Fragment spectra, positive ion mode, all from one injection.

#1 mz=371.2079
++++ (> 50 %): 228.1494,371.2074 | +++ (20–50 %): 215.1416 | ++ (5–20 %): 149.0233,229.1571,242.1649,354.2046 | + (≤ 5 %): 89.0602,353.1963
Neutral losses: C5H7NO3 to 242.1649. Candidate ion formulas, none certain: C20H27N4O3+, score 0.90. If right, neutral C20H26N4O3, [M+H]+. If C20H27N4O3+: fragments: 353.1963 C20H25N4O2+, 242.1649 C15H20N3+, 228.1494 C14H18N3+, 149.0233 C8H5O3+. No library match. RT = 4.6 min

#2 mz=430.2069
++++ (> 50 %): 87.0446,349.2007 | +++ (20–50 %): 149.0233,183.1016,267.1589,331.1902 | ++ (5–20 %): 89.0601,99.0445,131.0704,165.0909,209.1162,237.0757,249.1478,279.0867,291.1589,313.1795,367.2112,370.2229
Likely formula C20H28O9 ([M+NH4]+, ion C20H32NO9+). Class: Benzene and substituted derivatives. This scan alone may not settle the call. RT = 4.9 min.
Annotated peaks: 291.1589 = C17H23O4+ loss of C3H9NO5; 267.1589 = C15H23O4+ loss of C5H9NO5; 249.1478 = C15H21O3+ loss of C5H11NO6; 237.0757 = C12H13O5+ loss of C8H19NO4; 209.1162 = C12H17O3+; 183.1016 = C10H15O3+; 165.0909 = C10H13O2+; 149.0233 = C8H5O3+; 131.0704 = C6H11O3+; 99.0445 = C5H7O2+; 89.0601 = C4H9O2+; 87.0446 = C4H7O2+

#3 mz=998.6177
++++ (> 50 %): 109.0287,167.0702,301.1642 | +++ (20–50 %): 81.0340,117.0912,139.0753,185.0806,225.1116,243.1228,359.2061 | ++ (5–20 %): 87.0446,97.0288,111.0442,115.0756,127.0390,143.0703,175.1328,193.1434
Small ions: 143.0703 C7H11O3+, 127.0390 C6H7O3+, 117.0912 C6H13O2+, 115.0756 C6H11O2+, 111.0442 C6H7O2+, 109.0287 C6H5O2+, 97.0288 C5H5O2+, 81.0340 C5H5O+. Formula: undetermined. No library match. RT = 4.8 min

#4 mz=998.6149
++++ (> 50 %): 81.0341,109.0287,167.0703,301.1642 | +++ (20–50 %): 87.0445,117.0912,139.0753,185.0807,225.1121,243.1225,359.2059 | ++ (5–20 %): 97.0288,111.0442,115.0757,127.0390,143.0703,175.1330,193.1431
Small ions: 167.0703 C9H11O3+, 143.0703 C7H11O3+, 139.0753 C8H11O2+, 127.0390 C6H7O3+, 117.0912 C6H13O2+, 115.0757 C6H11O2+, 111.0442 C6H7O2+, 109.0287 C6H5O2+, 97.0288 C5H5O2+, 87.0445 C4H7O2+. Formula: undetermined. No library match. RT = 4.8 min

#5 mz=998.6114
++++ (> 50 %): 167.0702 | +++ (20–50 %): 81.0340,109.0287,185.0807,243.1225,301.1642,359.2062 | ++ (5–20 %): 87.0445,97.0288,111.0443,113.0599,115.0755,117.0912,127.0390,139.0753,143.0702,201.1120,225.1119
Small ions: 143.0702 C7H11O3+, 127.0390 C6H7O3+, 117.0912 C6H13O2+, 115.0755 C6H11O2+, 113.0599 C6H9O2+, 111.0443 C6H7O2+, 109.0287 C6H5O2+, 97.0288 C5H5O2+, 87.0445 C4H7O2+, 81.0340 C5H5O+. Formula: undetermined. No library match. RT = 4.6 min

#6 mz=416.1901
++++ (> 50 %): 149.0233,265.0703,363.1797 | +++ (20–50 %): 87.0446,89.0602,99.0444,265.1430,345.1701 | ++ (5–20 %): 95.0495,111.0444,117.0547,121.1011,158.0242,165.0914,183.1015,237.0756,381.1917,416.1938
Small ions: 165.0914 C10H13O2+, 121.1011 C9H13+, 117.0547 C5H9O3+, 111.0444 C6H7O2+, 99.0444 C5H7O2+, 95.0495 C6H7O+, 89.0602 C4H9O2+. Possible markers: 89.0602 (polyethylene glycol unit). Formula: undetermined. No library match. RT = 4.6 min

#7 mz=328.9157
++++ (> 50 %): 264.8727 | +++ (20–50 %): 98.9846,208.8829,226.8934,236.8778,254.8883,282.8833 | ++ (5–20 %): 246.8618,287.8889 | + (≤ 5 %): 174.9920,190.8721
Likely inorganic or metal-containing ion. RT = 4.9 min

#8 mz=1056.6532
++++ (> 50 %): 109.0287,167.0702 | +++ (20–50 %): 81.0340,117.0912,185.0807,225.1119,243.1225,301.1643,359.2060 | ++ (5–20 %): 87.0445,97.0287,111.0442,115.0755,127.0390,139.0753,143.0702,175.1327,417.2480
Small ions: 143.0702 C7H11O3+, 139.0753 C8H11O2+, 127.0390 C6H7O3+, 117.0912 C6H13O2+, 115.0755 C6H11O2+, 111.0442 C6H7O2+, 109.0287 C6H5O2+, 97.0287 C5H5O2+, 87.0445 C4H7O2+. Formula: undetermined. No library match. RT = 4.8 min

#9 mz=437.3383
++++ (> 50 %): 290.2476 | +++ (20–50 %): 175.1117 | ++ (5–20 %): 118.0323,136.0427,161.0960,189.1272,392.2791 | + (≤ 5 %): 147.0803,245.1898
Candidate ion formulas, none certain: C25H45N2O4+, score 0.35. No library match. RT = 4.6 min

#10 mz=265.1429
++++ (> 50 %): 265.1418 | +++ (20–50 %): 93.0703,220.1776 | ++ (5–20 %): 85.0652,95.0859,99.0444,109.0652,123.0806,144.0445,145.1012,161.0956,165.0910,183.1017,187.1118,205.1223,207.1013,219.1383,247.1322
Composition C15H21O4+; not identified further. RT = 4.8 min.
Annotated peaks: 265.1418 = C15H21O4+ (precursor); 247.1322 = C15H19O3+ loss of H2O; 219.1383 = C14H19O2+ loss of CH2O2; 207.1013 = C12H15O3+ loss of C3H6O; 205.1223 = C13H17O2+ loss of C2H4O2; 187.1118 = C13H15O+ loss of C2H6O3; 183.1017 = C10H15O3+ loss of C5H6O; 165.0910 = C10H13O2+ loss of C5H8O2; 161.0956 = C11H13O+ loss of C4H8O3; 145.1012 = C11H13+ loss of C4H8O4; 123.0806 = C8H11O+ loss of C7H10O3; 109.0652 = C7H9O+ loss of C8H12O3; 99.0444 = C5H7O2+ loss of C10H14O2; 95.0859 = C7H11+ loss of C8H10O4; 93.0703 = C7H9+ loss of C8H12O4; 85.0652 = C5H9O+ loss of C10H12O3

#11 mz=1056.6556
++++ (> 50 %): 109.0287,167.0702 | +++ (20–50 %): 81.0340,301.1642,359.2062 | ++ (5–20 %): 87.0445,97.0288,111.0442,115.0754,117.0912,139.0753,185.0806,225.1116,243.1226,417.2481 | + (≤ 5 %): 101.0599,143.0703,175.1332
Small ions: 117.0912 C6H13O2+, 115.0754 C6H11O2+, 111.0442 C6H7O2+, 109.0287 C6H5O2+, 97.0288 C5H5O2+, 87.0445 C4H7O2+. Formula: undetermined. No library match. RT = 4.7 min

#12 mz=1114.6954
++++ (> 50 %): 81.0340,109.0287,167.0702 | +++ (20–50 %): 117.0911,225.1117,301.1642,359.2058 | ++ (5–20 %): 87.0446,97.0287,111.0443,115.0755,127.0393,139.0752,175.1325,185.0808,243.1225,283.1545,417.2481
Small ions: 127.0393 C6H7O3+, 117.0911 C6H13O2+, 115.0755 C6H11O2+, 111.0443 C6H7O2+, 109.0287 C6H5O2+, 97.0287 C5H5O2+, 81.0340 C5H5O+. Formula: undetermined. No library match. RT = 4.9 min

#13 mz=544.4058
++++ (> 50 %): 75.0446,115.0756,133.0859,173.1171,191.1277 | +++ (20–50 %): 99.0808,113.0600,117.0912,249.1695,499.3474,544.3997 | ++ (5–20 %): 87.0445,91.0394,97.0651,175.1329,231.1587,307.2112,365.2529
Likely formula C26H54O10 ([M+NH4]+, ion C26H58NO10+). RT = 4.8 min.
Annotated peaks: 544.3997 = C26H58NO10+ (precursor); 499.3474 = C24H51O10+ loss of C2H7N; 249.1695 = C12H25O5+; 231.1587 = C12H23O4+; 191.1277 = C9H19O4+; 175.1329 = C9H19O3+; 173.1171 = C9H17O3+; 133.0859 = C6H13O3+; 117.0912 = C6H13O2+; 115.0756 = C6H11O2+; 113.0600 = C6H9O2+; 99.0808 = C6H11O+; 97.0651 = C6H9O+; 91.0394 = C3H7O3+; 87.0445 = C4H7O2+; 75.0446 = C3H7O2+

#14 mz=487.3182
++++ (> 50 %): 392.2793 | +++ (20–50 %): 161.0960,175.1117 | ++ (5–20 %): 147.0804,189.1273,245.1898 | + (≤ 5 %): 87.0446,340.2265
Ion formula probably C28H43N2O5+. RT = 4.9 min.
Annotated peaks: 392.2793 = C23H38NO4+ loss of C5H5NO; 340.2265 = C22H30NO2+ loss of C6H13NO3; 245.1898 = C17H25O+; 189.1273 = C13H17O+; 175.1117 = C12H15O+; 161.0960 = C11H13O+; 147.0804 = C10H11O+; 87.0446 = C4H7O2+

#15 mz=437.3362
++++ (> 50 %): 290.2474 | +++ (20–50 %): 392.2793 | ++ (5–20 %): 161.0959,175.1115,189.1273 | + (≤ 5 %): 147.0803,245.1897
Neutral losses: C2H7N to 392.2793. Candidate ion formulas, none certain: C25H45N2O4+, score 0.59. If right, neutral C25H44N2O4, [M+H]+. If C25H45N2O4+: assigned ions: 392.2793 C23H38NO4+, 290.2474 C19H32NO+, 245.1897 C17H25O+, 189.1273 C13H17O+, 175.1115 C12H15O+, 161.0959 C11H13O+. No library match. RT = 4.8 min

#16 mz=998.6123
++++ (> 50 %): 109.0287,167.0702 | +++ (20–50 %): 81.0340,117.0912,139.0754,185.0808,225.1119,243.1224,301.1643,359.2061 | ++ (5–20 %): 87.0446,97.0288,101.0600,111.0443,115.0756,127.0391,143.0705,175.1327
Small ions: 143.0705 C7H11O3+, 139.0754 C8H11O2+, 127.0391 C6H7O3+, 117.0912 C6H13O2+, 115.0756 C6H11O2+, 111.0443 C6H7O2+, 109.0287 C6H5O2+, 101.0600 C5H9O2+, 97.0288 C5H5O2+, 87.0446 C4H7O2+, 81.0340 C5H5O+. Formula: undetermined. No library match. RT = 4.7 min

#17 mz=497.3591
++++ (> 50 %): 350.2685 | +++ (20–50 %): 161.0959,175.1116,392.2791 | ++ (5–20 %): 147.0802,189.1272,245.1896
Likely formula C27H48N2O6 ([M+H]+, ion C27H49N2O6+). RT = 4.7 min.
Ranked candidates for C27H48N2O6 [M+H]+: CCCCCCCCCc1cc(CN(CCO)CCO)c(O)c(CN(CCO)CCOC(C)=O)c1 (in silico) (19%); none of these (81%)
Annotated peaks: 392.2791 = C23H38NO4+ loss of C4H11NO2; 350.2685 = C21H36NO3+ loss of C6H13NO3; 245.1896 = C17H25O+; 189.1272 = C13H17O+; 175.1116 = C12H15O+; 161.0959 = C11H13O+; 147.0802 = C10H11O+

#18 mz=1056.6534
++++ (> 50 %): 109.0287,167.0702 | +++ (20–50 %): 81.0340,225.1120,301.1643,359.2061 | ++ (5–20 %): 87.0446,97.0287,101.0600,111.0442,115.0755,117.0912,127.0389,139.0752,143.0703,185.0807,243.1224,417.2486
Small ions: 143.0703 C7H11O3+, 127.0389 C6H7O3+, 117.0912 C6H13O2+, 115.0755 C6H11O2+, 111.0442 C6H7O2+, 109.0287 C6H5O2+, 101.0600 C5H9O2+, 97.0287 C5H5O2+. Formula: undetermined. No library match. RT = 4.7 min

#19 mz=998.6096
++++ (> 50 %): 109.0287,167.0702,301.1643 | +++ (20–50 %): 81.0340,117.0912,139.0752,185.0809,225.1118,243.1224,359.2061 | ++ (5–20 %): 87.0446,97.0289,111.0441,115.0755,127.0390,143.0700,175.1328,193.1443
Small ions: 143.0700 C7H11O3+, 127.0390 C6H7O3+, 117.0912 C6H13O2+, 115.0755 C6H11O2+, 111.0441 C6H7O2+, 109.0287 C6H5O2+, 97.0289 C5H5O2+, 87.0446 C4H7O2+. Formula: undetermined. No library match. RT = 4.8 min

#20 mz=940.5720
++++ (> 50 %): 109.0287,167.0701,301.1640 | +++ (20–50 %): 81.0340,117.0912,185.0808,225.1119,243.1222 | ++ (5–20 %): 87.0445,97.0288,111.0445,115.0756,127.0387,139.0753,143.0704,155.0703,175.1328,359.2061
Small ions: 155.0703 C8H11O3+, 143.0704 C7H11O3+, 139.0753 C8H11O2+, 127.0387 C6H7O3+, 117.0912 C6H13O2+, 115.0756 C6H11O2+, 111.0445 C6H7O2+, 109.0287 C6H5O2+, 97.0288 C5H5O2+, 87.0445 C4H7O2+. Formula: undetermined. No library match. RT = 4.6 min

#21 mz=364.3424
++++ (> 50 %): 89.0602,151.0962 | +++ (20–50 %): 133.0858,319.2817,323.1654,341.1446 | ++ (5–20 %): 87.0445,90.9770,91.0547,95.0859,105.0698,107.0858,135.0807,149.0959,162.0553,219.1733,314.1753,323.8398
Ion formula probably C20H46NO4+. RT = 4.6 min.
Ranked candidates for C20H42O4 [M+NH4]+: 2-[2-(2-tetradecoxyethoxy)ethoxy]ethanol, CCCCCCCCCCCCCCOCCOCCOCCO (46%); none of these (54%)
Annotated peaks: 151.0962 = C6H15O4+; 107.0858 = C8H11+; 105.0698 = C8H9+; 95.0859 = C7H11+; 91.0547 = C7H7+; 87.0445 = C4H7O2+

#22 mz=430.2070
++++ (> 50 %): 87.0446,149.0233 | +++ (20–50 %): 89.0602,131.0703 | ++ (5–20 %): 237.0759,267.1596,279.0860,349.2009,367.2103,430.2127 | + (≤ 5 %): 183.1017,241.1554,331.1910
Likely formula C20H28O9 ([M+NH4]+, ion C20H32NO9+). Class: Benzene and substituted derivatives. RT = 4.8 min.
Annotated peaks: 267.1596 = C15H23O4+ loss of C5H9NO5; 237.0759 = C12H13O5+ loss of C8H19NO4; 149.0233 = C8H5O3+; 131.0703 = C6H11O3+; 89.0602 = C4H9O2+; 87.0446 = C4H7O2+

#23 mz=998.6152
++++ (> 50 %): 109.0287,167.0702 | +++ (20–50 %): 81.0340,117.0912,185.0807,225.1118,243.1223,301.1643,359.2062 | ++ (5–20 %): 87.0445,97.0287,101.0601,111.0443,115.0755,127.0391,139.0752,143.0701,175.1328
Small ions: 143.0701 C7H11O3+, 127.0391 C6H7O3+, 117.0912 C6H13O2+, 115.0755 C6H11O2+, 111.0443 C6H7O2+, 109.0287 C6H5O2+, 101.0601 C5H9O2+, 97.0287 C5H5O2+, 87.0445 C4H7O2+. Formula: undetermined. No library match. RT = 4.8 min

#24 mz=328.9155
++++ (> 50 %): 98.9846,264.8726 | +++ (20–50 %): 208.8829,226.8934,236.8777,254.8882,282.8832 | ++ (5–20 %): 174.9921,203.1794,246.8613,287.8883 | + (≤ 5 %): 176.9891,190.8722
Likely inorganic or metal-containing ion. RT = 4.6 min

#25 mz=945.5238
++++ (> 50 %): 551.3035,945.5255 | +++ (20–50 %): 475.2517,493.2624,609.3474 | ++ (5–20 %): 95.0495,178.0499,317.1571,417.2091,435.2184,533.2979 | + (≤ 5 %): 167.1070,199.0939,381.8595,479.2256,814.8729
Small ions: 167.1070 C10H15O2+, 95.0495 C6H7O+. Formula: undetermined. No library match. RT = 4.6 min

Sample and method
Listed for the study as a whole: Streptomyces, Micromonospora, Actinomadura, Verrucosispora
MS platform: Q Exactive
Time: 7 days
Medium: medium A1
Material: bacterial culture crude extract
Strain: PTE-001
Extract: ethyl acetate
Method: Q Exactive, C18, positive mode
Data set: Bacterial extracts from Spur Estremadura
Keywords: Spur Estremadura, Bacteria, Marine bacteria
